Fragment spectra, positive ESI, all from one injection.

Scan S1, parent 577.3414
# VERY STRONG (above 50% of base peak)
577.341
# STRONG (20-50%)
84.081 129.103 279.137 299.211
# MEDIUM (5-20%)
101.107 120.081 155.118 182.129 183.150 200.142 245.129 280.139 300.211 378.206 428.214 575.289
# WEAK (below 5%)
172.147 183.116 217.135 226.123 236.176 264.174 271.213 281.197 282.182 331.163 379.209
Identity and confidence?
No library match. No formula scored well. Small ions: 155.118 C8H15N2O+, 101.107 C5H13N2+, 84.081 C5H10N+. Possible markers: 84.081 (lysine or pipecolate immonium). Retention time: 1.4 min.

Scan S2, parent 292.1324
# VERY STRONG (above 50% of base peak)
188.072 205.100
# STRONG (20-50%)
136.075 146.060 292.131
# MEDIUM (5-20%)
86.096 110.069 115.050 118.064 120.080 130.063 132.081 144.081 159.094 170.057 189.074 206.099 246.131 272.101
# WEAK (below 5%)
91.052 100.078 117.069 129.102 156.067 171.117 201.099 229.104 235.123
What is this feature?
Ion formula C14H18N3O4+; adduct and structure open. Retention time: 1.3 min.

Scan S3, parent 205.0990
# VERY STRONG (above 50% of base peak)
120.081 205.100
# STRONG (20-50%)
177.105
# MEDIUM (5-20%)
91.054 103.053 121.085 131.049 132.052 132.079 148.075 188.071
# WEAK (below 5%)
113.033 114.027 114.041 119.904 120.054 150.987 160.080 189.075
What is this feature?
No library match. Candidate ion formulas, none certain: C11H13N2O2+ 0.72. If right, neutral C11H12N2O2, [M+H]+. If C11H13N2O2+: peaks explained: 188.071 C11H10NO2+, 148.075 C9H10NO+, 132.079 C9H10N+, 131.049 C9H7O+, 120.081 C8H10N+, 103.053 C8H7+, 91.054 C7H7+. Losses from the precursor: NH3 to 188.071, CO to 177.105. Retention time: 1.4 min.

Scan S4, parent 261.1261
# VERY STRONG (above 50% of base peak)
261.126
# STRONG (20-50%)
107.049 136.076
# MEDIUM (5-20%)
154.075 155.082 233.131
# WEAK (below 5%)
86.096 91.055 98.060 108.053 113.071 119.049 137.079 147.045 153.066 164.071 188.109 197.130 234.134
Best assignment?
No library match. Candidate ion formulas, none certain: C11H21N2O3S+ 0.42. Losses from the precursor: CO to 233.131. Small ions: 113.071 C5H9N2O+. Retention time: 1.4 min.

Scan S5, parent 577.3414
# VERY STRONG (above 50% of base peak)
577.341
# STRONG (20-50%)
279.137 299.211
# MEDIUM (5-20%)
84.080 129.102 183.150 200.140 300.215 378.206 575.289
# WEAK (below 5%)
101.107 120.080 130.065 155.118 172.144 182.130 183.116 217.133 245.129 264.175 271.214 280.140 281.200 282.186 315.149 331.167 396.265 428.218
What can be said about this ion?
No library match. No formula scored well. Small ions: 130.065 C9H8N+, 101.107 C5H13N2+, 84.080 C5H10N+. Possible markers: 84.080 (lysine or pipecolate immonium). Retention time: 1.4 min.

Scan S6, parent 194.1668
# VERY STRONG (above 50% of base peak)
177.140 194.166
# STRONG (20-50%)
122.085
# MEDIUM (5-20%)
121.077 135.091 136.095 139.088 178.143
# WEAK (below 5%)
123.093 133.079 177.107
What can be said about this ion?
Ion formula C11H20N3+; adduct and structure open. This scan alone may not settle the call. Retention time: 1.3 min.

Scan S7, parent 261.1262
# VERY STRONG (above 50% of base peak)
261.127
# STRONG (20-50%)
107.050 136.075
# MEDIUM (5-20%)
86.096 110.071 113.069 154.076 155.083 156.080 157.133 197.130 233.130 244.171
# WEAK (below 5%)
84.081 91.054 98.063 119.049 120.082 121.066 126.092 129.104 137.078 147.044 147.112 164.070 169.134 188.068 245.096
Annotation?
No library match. No formula scored well. Losses from the precursor: CO to 233.130. Small ions: 126.092 C7H12NO+, 91.054 C7H7+, 86.096 C5H12N+, 84.081 C5H10N+. Possible markers: 86.096 (leucine or isoleucine immonium). Retention time: 1.3 min.

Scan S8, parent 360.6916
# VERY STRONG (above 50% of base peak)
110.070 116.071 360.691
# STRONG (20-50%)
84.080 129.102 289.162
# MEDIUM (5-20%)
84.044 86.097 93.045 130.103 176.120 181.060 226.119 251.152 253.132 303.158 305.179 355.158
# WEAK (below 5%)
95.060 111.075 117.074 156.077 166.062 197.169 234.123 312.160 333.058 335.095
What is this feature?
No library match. No formula scored well. Small ions: 116.071 C5H10NO2+, 86.097 C5H12N+, 84.080 C5H10N+. Possible markers: 84.080 (lysine or pipecolate immonium). Retention time: 1.4 min.

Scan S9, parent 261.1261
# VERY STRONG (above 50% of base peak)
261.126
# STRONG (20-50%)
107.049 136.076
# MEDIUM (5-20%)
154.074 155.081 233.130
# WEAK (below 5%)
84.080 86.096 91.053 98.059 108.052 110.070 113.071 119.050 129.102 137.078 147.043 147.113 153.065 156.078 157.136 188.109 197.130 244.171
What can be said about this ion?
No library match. Candidate ion formulas, none certain: C11H21N2O3S+ 0.27. Losses from the precursor: CO to 233.130. Small ions: 113.071 C5H9N2O+, 86.096 C5H12N+. Retention time: 1.3 min.

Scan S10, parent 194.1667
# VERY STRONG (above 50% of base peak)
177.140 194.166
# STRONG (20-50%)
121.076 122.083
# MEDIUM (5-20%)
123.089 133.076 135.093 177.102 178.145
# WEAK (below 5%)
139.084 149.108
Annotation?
Ion formula C11H20N3+; adduct and structure open. This scan alone may not settle the call. Retention time: 1.3 min.

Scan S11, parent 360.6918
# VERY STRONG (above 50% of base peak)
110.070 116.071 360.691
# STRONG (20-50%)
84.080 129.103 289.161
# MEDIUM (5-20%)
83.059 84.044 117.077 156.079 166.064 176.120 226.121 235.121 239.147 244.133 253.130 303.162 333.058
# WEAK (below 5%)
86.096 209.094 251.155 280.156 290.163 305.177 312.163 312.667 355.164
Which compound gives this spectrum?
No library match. No formula scored well. Small ions: 129.103 C6H13N2O+, 116.071 C5H10NO2+, 84.080 C5H10N+, 84.044 C4H6NO+. Possible markers: 84.080 (lysine or pipecolate immonium), 84.044 (glutamate or glutamine fragment). Retention time: 1.4 min.

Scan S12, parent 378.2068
# VERY STRONG (above 50% of base peak)
116.071 [C5H10NO2+] 136.076 [C8H10NO+] 235.147 [C18H19+]
# STRONG (20-50%)
263.142
# MEDIUM (5-20%)
119.050 [C8H7O+] 137.080 215.142 [C15H19O+] 236.150
# WEAK (below 5%)
117.074 264.145
What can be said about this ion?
Tentatively Tyr-Val-Pro, CC(C)C(NC(=O)C(N)Cc1ccc(O)cc1)C(=O)N1CCCC1C(=O)O or a related isomer (C19H27N3O5, [M+H]+). Class: Carboxylic acids and derivatives. Retention time: 1.5 min.
Chance of each structure for C19H27N3O5 [M+H]+: Val-Tyr-Pro, CC(C)C(N)C(=O)NC(Cc1ccc(O)cc1)C(=O)N1CCCC1C(=O)O 0.27; Tyr-Val-Pro, CC(C)C(NC(=O)C(N)Cc1ccc(O)cc1)C(=O)N1CCCC1C(=O)O 0.20; not listed 0.53

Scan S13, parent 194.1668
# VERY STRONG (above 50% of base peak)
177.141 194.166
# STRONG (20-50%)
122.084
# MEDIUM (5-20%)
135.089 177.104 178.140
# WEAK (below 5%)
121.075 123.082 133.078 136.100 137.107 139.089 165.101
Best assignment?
Ion formula C11H20N3+; adduct and structure open. This scan alone may not settle the call. Retention time: 1.4 min.

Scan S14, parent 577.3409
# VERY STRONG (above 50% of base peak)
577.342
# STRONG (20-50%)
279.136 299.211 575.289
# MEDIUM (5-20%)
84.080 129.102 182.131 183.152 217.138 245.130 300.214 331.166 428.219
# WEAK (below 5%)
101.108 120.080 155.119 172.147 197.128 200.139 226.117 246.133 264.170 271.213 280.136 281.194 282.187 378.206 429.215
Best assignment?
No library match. No formula scored well. Small ions: 101.108 C5H13N2+, 84.080 C5H10N+. Possible markers: 84.080 (lysine or pipecolate immonium). Retention time: 1.5 min.

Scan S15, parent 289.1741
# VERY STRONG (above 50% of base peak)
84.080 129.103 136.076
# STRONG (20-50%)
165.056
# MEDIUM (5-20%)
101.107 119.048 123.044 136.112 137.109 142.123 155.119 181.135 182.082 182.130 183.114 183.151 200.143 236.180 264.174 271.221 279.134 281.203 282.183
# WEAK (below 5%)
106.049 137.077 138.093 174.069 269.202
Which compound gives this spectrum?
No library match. No formula scored well. Small ions: 142.123 C8H16NO+, 136.112 C9H14N+, 129.103 C6H13N2O+, 101.107 C5H13N2+, 84.080 C5H10N+. Possible markers: 84.080 (lysine or pipecolate immonium). Retention time: 1.4 min.

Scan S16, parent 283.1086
# VERY STRONG (above 50% of base peak)
283.107 [C14H16N2NaO3+ precursor]
# STRONG (20-50%)
86.097 [C5H12N+] 110.071 142.125
# MEDIUM (5-20%)
80.050 [C5H6N+] 83.060 [C4H7N2+] 84.080 [C5H10N+] 92.036 103.064 115.055 [C9H7+] 120.080 [C8H10N+] 121.041 129.103 [C6H13N2O+] 136.072 [C6H11NNaO+] 138.082 147.055 [C8H7N2O+] 147.092 [C9H11N2+] 153.102 [C8H13N2O+] 161.107 [C10H13N2+] 162.096 164.075 166.103 186.047 187.148 219.113 [C12H15N2O2+] 226.154 252.089 266.189
Best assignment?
Tentatively cyclo(tyrosyl-prolyl), O=C1NC(Cc2ccc(O)cc2)C(=O)N2CCCC12 or a related isomer (C14H16N2O3, [M+Na]+). Another ion of the same compound would help confirm this. Retention time: 1.4 min.

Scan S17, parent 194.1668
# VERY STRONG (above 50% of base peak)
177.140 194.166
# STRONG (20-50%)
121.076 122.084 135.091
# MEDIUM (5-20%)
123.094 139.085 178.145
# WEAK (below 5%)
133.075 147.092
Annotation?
Ion formula C11H20N3+; adduct and structure open. This scan alone may not settle the call. Retention time: 1.4 min.

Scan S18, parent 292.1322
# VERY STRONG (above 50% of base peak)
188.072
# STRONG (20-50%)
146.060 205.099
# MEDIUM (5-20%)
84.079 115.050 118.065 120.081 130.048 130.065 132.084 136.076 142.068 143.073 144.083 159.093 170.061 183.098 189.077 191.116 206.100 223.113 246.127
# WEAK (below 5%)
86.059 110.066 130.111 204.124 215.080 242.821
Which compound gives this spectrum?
Ion formula C14H18N3O4+; adduct and structure open. Retention time: 1.3 min.

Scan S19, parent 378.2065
# VERY STRONG (above 50% of base peak)
116.070 [C5H10NO2+] 136.076 [C8H10NO+] 235.146 [C18H19+]
# STRONG (20-50%)
263.143
# MEDIUM (5-20%)
119.050 [C8H7O+] 137.079 236.149
# WEAK (below 5%)
91.054 117.074 233.129 261.128 264.140 279.139
Annotation?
[M+H]+ of C19H27N3O5; probably Tyr-Val-Pro, CC(C)C(NC(=O)C(N)Cc1ccc(O)cc1)C(=O)N1CCCC1C(=O)O or a near isomer. Class: Carboxylic acids and derivatives. Retention time: 1.4 min.
Chance of each structure for C19H27N3O5 [M+H]+: Tyr-Val-Pro, CC(C)C(NC(=O)C(N)Cc1ccc(O)cc1)C(=O)N1CCCC1C(=O)O 0.70; Val-Tyr-Pro, CC(C)C(N)C(=O)NC(Cc1ccc(O)cc1)C(=O)N1CCCC1C(=O)O 0.12; not listed 0.18

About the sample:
Organism: Escherichia coli
Mass spectrometer: maXis 4G
Medium: tryptic soy broth
Extract: solid-phase extraction, methanol eluate
Material: culture supernatant
Data set: AMG Bloom Attack
